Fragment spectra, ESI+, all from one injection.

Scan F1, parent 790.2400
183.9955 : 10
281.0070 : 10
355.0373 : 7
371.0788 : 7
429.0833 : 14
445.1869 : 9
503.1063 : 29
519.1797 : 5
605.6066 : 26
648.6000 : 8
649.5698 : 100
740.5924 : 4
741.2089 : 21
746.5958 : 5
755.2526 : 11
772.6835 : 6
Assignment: Reads as siloxane background ion. A better scan would help confirm this. It comes off at 3031 s.

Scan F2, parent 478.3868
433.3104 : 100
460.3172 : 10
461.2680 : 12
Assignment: Best ion formula, uncertain: C29H52NO4+. A better scan would help confirm this. Some main peaks are unassigned, so the spectrum may be mixed. It comes off at 2853 s.

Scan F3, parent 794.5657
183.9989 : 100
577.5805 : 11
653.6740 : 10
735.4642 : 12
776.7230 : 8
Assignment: Best ion formula, uncertain: C45H81NO8P+. It comes off at 2845 s.
Fragment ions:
183.9989: C3H7NO6P+

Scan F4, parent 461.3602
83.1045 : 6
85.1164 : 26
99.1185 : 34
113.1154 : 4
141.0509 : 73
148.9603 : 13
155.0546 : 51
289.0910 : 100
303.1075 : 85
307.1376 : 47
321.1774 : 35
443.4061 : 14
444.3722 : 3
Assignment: The ion is C29H49O4+. A better scan would help confirm this. Some main peaks are unassigned, so the spectrum may be mixed. It comes off at 2838 s.

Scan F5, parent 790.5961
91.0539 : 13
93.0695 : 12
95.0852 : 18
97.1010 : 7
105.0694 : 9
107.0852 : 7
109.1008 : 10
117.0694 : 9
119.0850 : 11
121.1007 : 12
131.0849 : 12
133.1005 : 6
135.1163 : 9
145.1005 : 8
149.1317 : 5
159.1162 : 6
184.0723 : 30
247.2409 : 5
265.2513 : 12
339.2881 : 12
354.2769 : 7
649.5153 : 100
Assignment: Fragments with one fitting formula: 159.1162 C12H15+, 149.1317 C11H17+, 145.1005 C11H13+, 135.1163 C10H15+, 133.1005 C10H13+, 131.0849 C10H11+, 121.1007 C9H13+, 119.0850 C9H11+, 117.0694 C9H9+, 109.1008 C8H13+, 107.0852 C8H11+, 105.0694 C8H9+, 97.1010 C7H13+, 95.0852 C7H11+, 93.0695 C7H9+, 91.0539 C7H7+. Formula: undetermined. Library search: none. It comes off at 2966 s.

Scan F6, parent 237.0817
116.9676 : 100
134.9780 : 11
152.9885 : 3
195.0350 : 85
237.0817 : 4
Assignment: Reads as calcium adduct ion (CaC8H21O3S+). It comes off at 2848 s.

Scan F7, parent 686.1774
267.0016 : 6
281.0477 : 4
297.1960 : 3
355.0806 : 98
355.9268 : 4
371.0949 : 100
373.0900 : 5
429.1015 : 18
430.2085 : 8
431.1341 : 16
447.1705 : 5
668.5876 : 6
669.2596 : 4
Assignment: Reads as siloxane background ion. A better scan would help confirm this. It comes off at 2796 s.

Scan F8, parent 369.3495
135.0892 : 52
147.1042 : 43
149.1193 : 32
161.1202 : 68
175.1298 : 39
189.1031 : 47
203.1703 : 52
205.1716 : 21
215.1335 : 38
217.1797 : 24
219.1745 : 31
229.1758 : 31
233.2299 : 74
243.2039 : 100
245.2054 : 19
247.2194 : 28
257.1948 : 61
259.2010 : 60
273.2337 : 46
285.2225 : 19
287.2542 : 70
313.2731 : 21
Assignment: The ion is C27H45+. A better scan would help confirm this. Some main peaks are unassigned, so the spectrum may be mixed. It comes off at 2811 s.

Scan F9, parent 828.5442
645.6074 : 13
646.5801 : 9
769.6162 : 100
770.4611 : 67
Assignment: The ion is C46H80NNaO8P+. A better scan would help confirm this. Some main peaks are unassigned, so the spectrum may be mixed. It comes off at 2894 s.

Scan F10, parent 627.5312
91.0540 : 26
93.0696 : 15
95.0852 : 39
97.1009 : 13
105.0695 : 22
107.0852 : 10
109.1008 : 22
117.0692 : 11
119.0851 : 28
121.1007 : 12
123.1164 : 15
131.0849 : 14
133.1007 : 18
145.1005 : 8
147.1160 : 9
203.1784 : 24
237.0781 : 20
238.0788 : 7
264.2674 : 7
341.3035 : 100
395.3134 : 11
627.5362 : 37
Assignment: Best ion formula, uncertain: C41H71O4+. It comes off at 2849 s.
Fragment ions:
91.0540: C7H7+
93.0696: C7H9+
95.0852: C7H11+
97.1009: C7H13+
105.0695: C8H9+
107.0852: C8H11+
109.1008: C8H13+
117.0692: C9H9+
119.0851: C9H11+
121.1007: C9H13+
123.1164: C9H15+
131.0849: C10H11+
133.1007: C10H13+
145.1005: C11H13+
147.1160: C11H15+
203.1784: C15H23+
341.3035: C21H41O3+
395.3134: C24H43O4+
627.5362: precursor

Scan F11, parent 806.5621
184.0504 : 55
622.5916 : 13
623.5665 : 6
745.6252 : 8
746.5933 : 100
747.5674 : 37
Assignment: Best ion formula, uncertain: C46H81NO8P+. It comes off at 2978 s.
Fragment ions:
184.0504: C12H8O2+•
622.5916: C43H76NO+
747.5674: C45H80O6P+ loss of CHNO2

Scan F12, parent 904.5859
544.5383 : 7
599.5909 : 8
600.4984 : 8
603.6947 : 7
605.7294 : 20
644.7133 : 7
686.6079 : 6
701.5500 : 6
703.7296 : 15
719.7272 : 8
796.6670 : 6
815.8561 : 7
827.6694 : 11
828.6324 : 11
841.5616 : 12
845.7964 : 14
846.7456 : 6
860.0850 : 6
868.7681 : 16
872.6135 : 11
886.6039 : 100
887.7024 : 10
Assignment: Best ion formula, uncertain: C47H87NO13P+. Some main peaks are unassigned, so the spectrum may be mixed. It comes off at 2835 s.

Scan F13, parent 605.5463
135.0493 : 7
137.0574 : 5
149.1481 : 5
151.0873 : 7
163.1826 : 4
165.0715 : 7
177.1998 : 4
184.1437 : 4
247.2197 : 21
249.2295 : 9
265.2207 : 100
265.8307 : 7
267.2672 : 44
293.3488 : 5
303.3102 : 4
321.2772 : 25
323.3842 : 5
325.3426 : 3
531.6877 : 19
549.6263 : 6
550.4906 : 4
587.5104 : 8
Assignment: Best ion formula, uncertain: C39H73O4+. It comes off at 2974 s.

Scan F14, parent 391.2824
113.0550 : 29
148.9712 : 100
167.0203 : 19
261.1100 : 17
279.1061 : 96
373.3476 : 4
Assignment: Best ion formula, uncertain: C24H39O4+. A better scan would help confirm this. Some main peaks are unassigned, so the spectrum may be mixed. It comes off at 3023 s.

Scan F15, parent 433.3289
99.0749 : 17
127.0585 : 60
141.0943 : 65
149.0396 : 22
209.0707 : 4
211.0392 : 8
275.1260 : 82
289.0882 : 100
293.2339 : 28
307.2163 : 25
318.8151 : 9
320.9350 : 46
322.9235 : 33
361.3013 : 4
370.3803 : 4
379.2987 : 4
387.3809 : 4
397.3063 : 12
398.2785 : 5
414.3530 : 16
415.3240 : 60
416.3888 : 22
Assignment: Best ion formula, uncertain: C27H45O4+. Some main peaks are unassigned, so the spectrum may be mixed. It comes off at 2859 s.

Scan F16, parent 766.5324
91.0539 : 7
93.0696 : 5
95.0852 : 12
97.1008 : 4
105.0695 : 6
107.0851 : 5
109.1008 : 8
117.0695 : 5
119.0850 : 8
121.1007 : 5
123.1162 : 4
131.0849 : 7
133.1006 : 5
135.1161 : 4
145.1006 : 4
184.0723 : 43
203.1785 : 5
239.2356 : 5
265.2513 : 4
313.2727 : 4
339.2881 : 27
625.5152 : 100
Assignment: The ion is C43H77NO8P+. It comes off at 3017 s.

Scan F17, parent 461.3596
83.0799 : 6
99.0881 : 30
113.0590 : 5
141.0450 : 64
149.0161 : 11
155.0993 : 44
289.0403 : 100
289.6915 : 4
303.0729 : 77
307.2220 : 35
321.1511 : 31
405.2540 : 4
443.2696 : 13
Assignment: Best ion formula, uncertain: C29H49O4+. A better scan would help confirm this. Some main peaks are unassigned, so the spectrum may be mixed. It comes off at 3055 s.

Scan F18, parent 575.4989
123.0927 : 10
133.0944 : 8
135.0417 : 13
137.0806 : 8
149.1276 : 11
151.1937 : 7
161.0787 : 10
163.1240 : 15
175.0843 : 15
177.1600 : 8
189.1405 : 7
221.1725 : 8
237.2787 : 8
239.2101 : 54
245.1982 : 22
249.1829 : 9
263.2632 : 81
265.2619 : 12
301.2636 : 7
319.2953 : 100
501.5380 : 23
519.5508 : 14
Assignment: The ion is C37H67O4+. A better scan would help confirm this. Some main peaks are unassigned, so the spectrum may be mixed. It comes off at 3036 s.

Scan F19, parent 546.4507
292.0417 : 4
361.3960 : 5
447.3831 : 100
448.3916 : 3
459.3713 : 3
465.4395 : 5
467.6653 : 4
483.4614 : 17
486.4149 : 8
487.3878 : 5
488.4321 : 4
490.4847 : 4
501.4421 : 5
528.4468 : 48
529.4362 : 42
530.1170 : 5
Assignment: Best ion formula, uncertain: C34H60NO4+. A better scan would help confirm this. It comes off at 2847 s.

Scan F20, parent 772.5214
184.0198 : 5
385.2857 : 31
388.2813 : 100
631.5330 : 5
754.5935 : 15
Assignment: The ion is C45H75NO7P+. A better scan would help confirm this. It comes off at 2899 s.

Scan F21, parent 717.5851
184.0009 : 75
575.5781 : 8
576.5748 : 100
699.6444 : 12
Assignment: Probably PE-Cer 38:1;O2, C40H81N2O6P, as [M+H]+. It comes off at 3006 s.

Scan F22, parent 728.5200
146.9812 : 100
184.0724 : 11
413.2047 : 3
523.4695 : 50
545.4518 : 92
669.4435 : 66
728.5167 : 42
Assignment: Likely formula C38H76NO8P ([M+Na]+, ion C38H76NNaO8P+). It comes off at 2863 s.
Fragment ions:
146.9812: C2H5NaO4P+
545.4518: C33H62NaO4+
669.4435: C35H67NaO8P+ loss of C3H9N
728.5167: precursor

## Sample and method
Organism or sample type: Mus musculus
MS platform: LTQ Orbitrap Velos
Method: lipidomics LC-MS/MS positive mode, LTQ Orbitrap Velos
Material: lung
Time: 4 days
Data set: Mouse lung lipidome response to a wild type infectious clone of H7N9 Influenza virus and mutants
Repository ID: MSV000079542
